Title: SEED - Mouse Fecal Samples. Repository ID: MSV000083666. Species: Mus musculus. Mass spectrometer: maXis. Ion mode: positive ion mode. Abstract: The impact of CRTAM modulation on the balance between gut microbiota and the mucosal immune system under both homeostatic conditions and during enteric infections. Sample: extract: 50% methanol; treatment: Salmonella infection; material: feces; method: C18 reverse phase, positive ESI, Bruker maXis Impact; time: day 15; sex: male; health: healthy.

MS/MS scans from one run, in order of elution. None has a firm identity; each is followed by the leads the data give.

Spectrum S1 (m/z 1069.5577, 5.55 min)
strong (>30%): 424.366 423.363 [C30H47O+]
medium (5-30%): 599.394 [C36H55O7+] 581.384 567.404 441.373 [C30H49O2+] 406.356 405.352 [C30H45+] 217.196 [C16H25+] 203.180 [C15H23+] 147.066 [C6H11O4+] 145.050 [C6H9O4+] 141.019 [C6H5O4+] 127.040 [C6H7O3+]
Call: [M+H]+ of C54H84O21; probably Soyasaponin bg, CC1=C(O)C(=O)CC(OC2CC(C)(C)CC3C4=CCC5C6(C)CCC(OC7OC(C(=O)O)C(O)C(O)C7OC7OC(CO)C(O)C(O)C7OC7OC(C)C(O)C(O)C7O)C(C)(CO)C6CCC5(C)C4(C)CCC23C)O1 or a near isomer.
Structure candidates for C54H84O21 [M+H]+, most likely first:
- Soyasaponin bg, CC1=C(O)C(=O)CC(OC2CC(C)(C)CC3C4=CCC5C6(C)CCC(OC7OC(C(=O)O)C(O)C(O)C7OC7OC(CO)C(O)C(O)C7OC7OC(C)C(O)C(O)C7O)C(C)(CO)C6CCC5(C)C4(C)CCC23C)O1 (0.72)
- none of these (0.28)

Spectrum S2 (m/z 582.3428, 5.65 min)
strong (>30%): 192.066 [C10H10NO3+] 174.056 [C10H8NO2+] 146.061 [C9H8NO+]
medium (5-30%): 355.264 [C24H35O2+] 193.069 175.058 147.064
Call: C34H48NO7+; most likely C34H47NO7 as [M+H]+. No structure assigned. Class: Steroids and steroid derivatives. This scan alone may not settle the call.
Structure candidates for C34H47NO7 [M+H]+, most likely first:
- CC(CCC(=O)O)C1CCC2C3C(O)CC4CC(OC(=O)CC5C(=O)Nc6ccccc65)CCC4(C)C3CC(O)C12C (in silico) (0.15)
- none of these (0.85)

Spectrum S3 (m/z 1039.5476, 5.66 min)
strong (>30%): 424.366 423.362 [C30H47O+]
medium (5-30%): 599.395 [C36H55O7+] 581.385 [C36H53O6+] 568.407 567.403 441.374 [C30H49O2+] 406.355 405.352 [C30H45+] 217.195 [C16H25+] 203.180 [C15H23+] 145.050 [C6H9O4+] 141.019 [C6H5O4+] 127.040 [C6H7O3+]
Call: [M+H]+ of C53H82O20; probably 3-Rha(1-2)Ara(1-2)GluA-22-DDMP Soyasaponenol B (NMR), CC1=C(O)C(=O)CC(OC2CC(C)(C)CC3C4=CCC5C6(C)CCC(OC7OC(C(=O)O)C(O)C(O)C7OC7OCC(O)C(O)C7OC7OC(C)C(O)C(O)C7O)C(C)(CO)C6CCC5(C)C4(C)CCC23C)O1 or a near isomer. Class: Organooxygen compounds.
Structure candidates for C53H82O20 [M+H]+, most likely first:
- 3-Rha(1-2)Ara(1-2)GluA-22-DDMP Soyasaponenol B (NMR), CC1=C(O)C(=O)CC(OC2CC(C)(C)CC3C4=CCC5C6(C)CCC(OC7OC(C(=O)O)C(O)C(O)C7OC7OCC(O)C(O)C7OC7OC(C)C(O)C(O)C7O)C(C)(CO)C6CCC5(C)C4(C)CCC23C)O1 (0.80)
- none of these (0.20)

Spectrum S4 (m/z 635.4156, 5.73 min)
strong (>30%): 441.372 423.363 [C30H47O+] 217.196 [C16H25+] 203.180 [C15H23+] 141.019 [C6H5O4+]
medium (5-30%): 424.366 233.191 [C16H25O+] 215.180 [C16H23+] 189.165 [C14H21+] 175.148 [C13H19+] 163.148 [C12H19+] 161.133 [C12H17+] 149.133 [C11H17+] 135.118 [C10H15+]
Call: C36H59O9+; most likely C36H58O9 as [M+H]+. No structure assigned.
Structure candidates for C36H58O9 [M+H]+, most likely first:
- soyasapogenol B 3-O-beta-glucuronide, CC1(C)CC(O)C2(C)CCC3(C)C(=CCC4C5(C)CCC(OC6OC(C(=O)O)C(O)C(O)C6O)C(C)(CO)C5CCC43C)C2C1 (0.17)
- none of these (0.83)

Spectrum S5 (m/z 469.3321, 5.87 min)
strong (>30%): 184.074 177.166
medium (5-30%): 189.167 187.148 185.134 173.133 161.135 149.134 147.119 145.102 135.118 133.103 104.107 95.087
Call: Small ions: 149.134 C11H17+, 147.119 C11H15+, 145.102 C11H13+, 135.118 C10H15+, 133.103 C10H13+, 104.107 C5H14NO+, 95.087 C7H11+. Possible markers: 104.107 (choline).

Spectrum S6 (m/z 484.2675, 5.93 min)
strong (>30%): 299.259 [C18H35O3+]
medium (5-30%): 437.268 312.255 [C18H34NO3+] 300.263 173.021 [C3H10O6P+] 155.011 [C3H8O5P+] 109.101 98.984 [H4O4P+] 88.040 [C3H6NO2+]
weak (<5%): 379.224 95.085 [C7H11+]
Call: A weak lead: LPS 15:0, C21H42NO9P, [M+H]+.

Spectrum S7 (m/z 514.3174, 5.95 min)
strong (>30%): 124.040 [C6H6NO2+]
medium (5-30%): 514.317 [precursor] 512.341 466.329 184.075 [C9H12O4+•] 125.043 104.107 [C5H14NO+]
weak (<5%): 355.260 173.136
Call: C30H44NO6+; most likely C30H43NO6 as [M+H]+. No structure assigned. Class: Steroids and steroid derivatives. This scan alone may not settle the call.
Structure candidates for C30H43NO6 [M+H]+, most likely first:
- CC(CCC(=O)O)C1CCC2C3C(O)CC4CC(OC(=O)c5ccncc5)CCC4(C)C3CC(O)C12C (0.29)
- CC(CCC(=O)O)C1CCC2C3C(O)CC4CC(OC(=O)c5cccnc5)CCC4(C)C3CC(O)C12C (in silico) (0.05)
- CC(CCC(=O)OC(=O)c1ccccn1)C1CCC2C3C(O)CC4CC(O)CCC4(C)C3CC(O)C12C (0.03)
- none of these (0.63)

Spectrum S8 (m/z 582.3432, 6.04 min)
strong (>30%): 355.263 [C24H35O2+] 192.066 [C10H10NO3+] 174.056 [C10H8NO2+] 146.061 [C9H8NO+]
medium (5-30%): 356.267 337.252 245.152 193.070 175.057 147.063
weak (<5%): 247.169 [C16H23O2+] 227.180 [C17H23+]
Call: C34H48NO7+; most likely C34H47NO7 as [M+H]+. No structure assigned. Class: Steroids and steroid derivatives. This scan alone may not settle the call.
Structure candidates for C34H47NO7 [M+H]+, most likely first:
- CC(CCC(=O)O)C1CCC2C3C(O)CC4CC(OC(=O)CC5C(=O)Nc6ccccc65)CCC4(C)C3CC(O)C12C (in silico) (0.13)
- none of these (0.87)

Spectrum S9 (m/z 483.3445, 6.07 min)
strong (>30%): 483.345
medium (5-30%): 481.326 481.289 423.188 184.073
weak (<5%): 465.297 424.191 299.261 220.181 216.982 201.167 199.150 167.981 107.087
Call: Small ions: 107.087 C8H11+.

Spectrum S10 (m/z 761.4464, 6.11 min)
strong (>30%): 424.365 423.363 [C30H47O+] 405.351 141.018 [C6H5O4+]
medium (5-30%): 406.358 229.195 [C17H25+] 217.197 [C16H25+] 203.181 [C15H23+] 201.164 [C15H21+] 189.164 [C14H21+] 177.165 [C13H21+] 149.133 [C11H17+] 145.050 [C6H9O4+] 127.040 [C6H7O3+]
Call: Ion formula probably C42H65O12+.

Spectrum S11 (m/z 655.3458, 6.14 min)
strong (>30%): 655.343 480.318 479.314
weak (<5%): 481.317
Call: Losses from the precursor: C6H8O6 to 479.314. Tentative formulas, best first: C32H51N2O12+ 0.23.

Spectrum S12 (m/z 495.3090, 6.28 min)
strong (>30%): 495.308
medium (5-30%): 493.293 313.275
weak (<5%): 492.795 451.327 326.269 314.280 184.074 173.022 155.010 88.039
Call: Ion formula probably C24H48O8P+. This scan alone may not settle the call.

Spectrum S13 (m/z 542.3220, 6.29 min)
strong (>30%): 483.249 [C23H41NaO7P+ loss of C3H9N] 104.108 [C5H14NO+]
medium (5-30%): 542.322 [precursor] 484.349 484.253 483.347 337.274 184.074 146.982 [C2H5NaO4P+] 86.098 [C5H12N+]
weak (<5%): 481.327 363.289
Call: C26H50NNaO7P+; most likely C26H50NO7P as [M+Na]+. No structure assigned.

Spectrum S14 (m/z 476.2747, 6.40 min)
strong (>30%): 433.234 [C19H39NaO7P+ loss of C2H5N] 308.296
medium (5-30%): 389.199 337.275 313.273 [C19H37O3+] 309.296 201.168 187.151 177.165 [C13H21+] 159.117 [C12H15+] 149.095 [C8H14NaO+] 135.118 [C10H15+] 121.102 [C9H13+] 95.086 [C7H11+]
Call: A weak lead: LPE 16:0, C21H44NO7P, [M+Na]+. This scan alone may not settle the call.

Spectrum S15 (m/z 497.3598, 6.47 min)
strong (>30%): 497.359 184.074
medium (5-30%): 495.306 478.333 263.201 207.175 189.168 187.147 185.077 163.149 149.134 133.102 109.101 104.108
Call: Small ions: 163.149 C12H19+, 149.134 C11H17+, 133.102 C10H13+, 104.108 C5H14NO+. Possible markers: 104.108 (choline).

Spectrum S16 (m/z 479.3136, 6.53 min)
strong (>30%): 479.314 [precursor] 339.290 [C21H39O3+]
medium (5-30%): 477.302 463.282 [C23H44O7P+ loss of CH4] 340.294 309.296 308.292 201.166 [C15H21+] 165.092 [C10H13O2+] 163.149 [C12H19+] 149.097 [C10H13O+] 135.118 [C10H15+] 121.104 81.070 [C6H9+]
Call: Ion formula probably C24H48O7P+. This scan alone may not settle the call.

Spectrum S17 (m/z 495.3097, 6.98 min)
strong (>30%): 155.011 [C3H8O5P+] 98.985 [H4O4P+]
medium (5-30%): 495.307 [precursor] 229.046 173.021 [C3H10O6P+] 156.016 109.101 [C8H13+]
weak (<5%): 157.012 97.102 [C7H13+]
Call: C24H48O8P+; most likely C24H47O8P as [M+H]+. No structure assigned. Class: Glycerophospholipids.

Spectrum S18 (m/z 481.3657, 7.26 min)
strong (>30%): 481.366 [precursor] 423.363 203.181 [C15H23+] 175.148 [C13H19+] 163.148 [C12H19+] 161.133 [C12H17+]
medium (5-30%): 441.374 215.181 [C16H23+] 201.163 189.164 [C14H21+] 177.165 [C13H21+] 135.117 [C10H15+] 109.102 [C8H13+] 95.087 [C7H11+]
Call: C30H50NaO3+; most likely C30H50O3 as [M+Na]+. No structure assigned.

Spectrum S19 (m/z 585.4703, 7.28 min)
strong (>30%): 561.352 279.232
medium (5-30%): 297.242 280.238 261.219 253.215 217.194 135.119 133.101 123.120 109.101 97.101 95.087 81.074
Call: Ion formula probably C34H65O7+. This scan alone may not settle the call.

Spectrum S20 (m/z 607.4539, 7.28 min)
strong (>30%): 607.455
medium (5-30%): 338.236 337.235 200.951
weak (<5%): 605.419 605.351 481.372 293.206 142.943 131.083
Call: Ion formula probably C34H64NaO7+. This scan alone may not settle the call.

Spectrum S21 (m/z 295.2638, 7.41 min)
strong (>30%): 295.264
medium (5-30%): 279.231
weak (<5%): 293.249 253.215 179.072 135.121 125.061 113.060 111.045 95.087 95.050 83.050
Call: C19H35O2+; most likely C19H34O2 as [M+H]+. No structure assigned.

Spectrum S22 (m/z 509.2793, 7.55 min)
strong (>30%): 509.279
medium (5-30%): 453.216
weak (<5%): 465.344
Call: Ion formula probably C29H43NaO4P+. Another ion of the same compound would help confirm this.

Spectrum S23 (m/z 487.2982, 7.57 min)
strong (>30%): 485.264 485.111 375.172 [C21H28O4P+] 319.112 [C17H20O4P+] 263.048 [C13H12O4P+]
medium (5-30%): 431.237 [C25H36O4P+ loss of C4H8] 377.175 376.175 336.196 335.195 320.113 264.047 245.128 219.115 [C10H20O3P+]
Call: [M+H]+ of C29H43O4P; best candidate, uncertain: CC(C)(C)c1cc2c(c(C(C)(C)C)c1)OP(=O)(O)Oc1c(cc(C(C)(C)C)cc1C(C)(C)C)C2. This scan alone may not settle the call.
Structure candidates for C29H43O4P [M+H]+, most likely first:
- CC(C)(C)c1cc2c(c(C(C)(C)C)c1)OP(=O)(O)Oc1c(cc(C(C)(C)C)cc1C(C)(C)C)C2 (0.53)
- none of these (0.47)

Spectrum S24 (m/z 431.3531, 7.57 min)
strong (>30%): 151.076 [C9H11O2+]
medium (5-30%): 165.091 [C10H13O2+] 152.081 123.080 [C8H11O+]
Call: C28H47O3+; most likely C28H46O3 as [M+H]+. No structure assigned. Class: Prenol lipids.
Structure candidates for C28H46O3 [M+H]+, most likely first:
- Cc1c(O)cc2c(c1C)OC(C)(C(=O)CCC(C)CCCC(C)CCCC(C)C)CC2 (in silico) (0.08)
- Cc1c(O)cc2c(c1C)OC(C)(CCCC(C)CCCC(C)CCCC(C)C)CC2=O (0.04)
- none of these (0.88)

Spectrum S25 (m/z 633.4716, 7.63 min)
strong (>30%): 633.466 [precursor] 337.236 [C18H34NaO4+]
medium (5-30%): 338.239 319.225 [C18H32NaO3+]
weak (<5%): 320.228
Call: C36H66NaO7+; most likely C36H66O7 as [M+Na]+. No structure assigned.
Structure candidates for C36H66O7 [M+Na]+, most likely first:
- CCCCCC=CCC(O)C(O)CCCCCCCC(=O)OC(CCCCCCCC(=O)O)C(O)CC=CCCCCC (in silico) (0.06)
- CCCCCC=CCC(O)C(O)CCCCCCCC(=O)OC(CC=CCCCCC)C(O)CCCCCCCC(=O)O (in silico) (0.03)
- CCCCCCC(O)CC=CCCCCCCC(O)C(=O)OC(CCCCCCC=CCC(O)CCCCCC)C(=O)O (in silico) (0.03)
- none of these (0.88)

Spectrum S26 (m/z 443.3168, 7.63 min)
strong (>30%): 191.107 [C12H15O2+] 151.076 [C9H11O2+]
medium (5-30%): 237.186 [C15H25O2+] 205.121 177.089 165.092 [C10H13O2+] 161.134 [C12H17+] 152.081 149.093 133.102 [C10H13+] 121.100 119.085 109.100
weak (<5%): 153.083
Call: Tentatively CC(=CCCC1(C)CCc2c(C)c(O)cc(C)c2O1)CCC=C(C)CCCC(C)C(=O)O or a related isomer (C28H42O4, [M+H]+). Class: Prenol lipids.
Structure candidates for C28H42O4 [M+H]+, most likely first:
- CC(=CCCC1(C)CCc2c(C)c(O)cc(C)c2O1)CCC=C(C)CCCC(C)C(=O)O (0.08)
- COc1cc(C)c2c(c1)CCC(C)(CCC=C(C)CCC=C(C)CCCC(C)C(=O)O)O2 (0.08)
- CC(=CCCC1(C)CCc2cc(O)c(C)c(C)c2O1)CCC=C(C)CCCC(C)C(=O)O (in silico) (0.07)
- COC(=O)C(C)CCCC(C)=CCCC(C)=CCCC1(C)CCc2cc(O)cc(C)c2O1 (0.04)
- none of these (0.73)

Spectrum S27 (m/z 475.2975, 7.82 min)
strong (>30%): 363.173 [C20H28O4P+] 307.111 [C16H20O4P+] 251.049
medium (5-30%): 473.343 419.230 364.176 308.113 252.053 200.952 147.118 [C11H15+] 128.954
Call: C28H44O4P+; most likely C28H43O4P as [M+H]+. No structure assigned. Class: Organic phosphoric acids and derivatives.
Structure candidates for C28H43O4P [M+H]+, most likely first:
- bis(2,4-ditert-butylphenyl) hydrogen phosphate, CC(C)(C)c1ccc(OP(=O)(O)Oc2ccc(C(C)(C)C)cc2C(C)(C)C)c(C(C)(C)C)c1 (0.30)
- bis(2,6-ditert-butylphenyl) hydrogen phosphate, CC(C)(C)c1cccc(C(C)(C)C)c1OP(=O)(O)Oc1c(C(C)(C)C)cccc1C(C)(C)C (0.07)
- CC(C)(C)CC(C)(C)c1ccc(OP(=O)(O)Oc2ccc(C(C)(C)CC(C)(C)C)cc2)cc1 (0.04)
- bis(3,5-ditert-butylphenyl) hydrogen phosphate, CC(C)(C)c1cc(OP(=O)(O)Oc2cc(C(C)(C)C)cc(C(C)(C)C)c2)cc(C(C)(C)C)c1 (0.03)
- none of these (0.56)

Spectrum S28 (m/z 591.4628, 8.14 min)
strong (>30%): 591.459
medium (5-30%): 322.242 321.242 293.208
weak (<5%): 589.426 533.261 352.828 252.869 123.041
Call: Ion formula probably C34H64NaO6+. This scan alone may not settle the call.

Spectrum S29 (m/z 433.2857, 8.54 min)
strong (>30%): 433.285 [precursor] 375.207 [C24H27N2O2+ loss of C4H10] 231.150 [C14H19N2O+] 216.138 [C14H18NO+] 188.106
medium (5-30%): 416.257 378.223 377.226 [C24H29N2O2+ loss of C4H8] 376.212 349.193 [C22H25N2O2+ loss of C6H12] 333.160 [C21H21N2O2+] 232.153 217.143 203.117
Call: [M+H]+ of C28H36N2O2, probably CCOc1ccc2c(c1)C(C)=CC(C)(C)N2c1cc(OCC)cc2c1NC(C)(C)C=C2C.
Structure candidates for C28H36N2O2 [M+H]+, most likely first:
- CCOc1ccc2c(c1)C(C)=CC(C)(C)N2c1cc(OCC)cc2c1NC(C)(C)C=C2C (0.71)
- none of these (0.29)
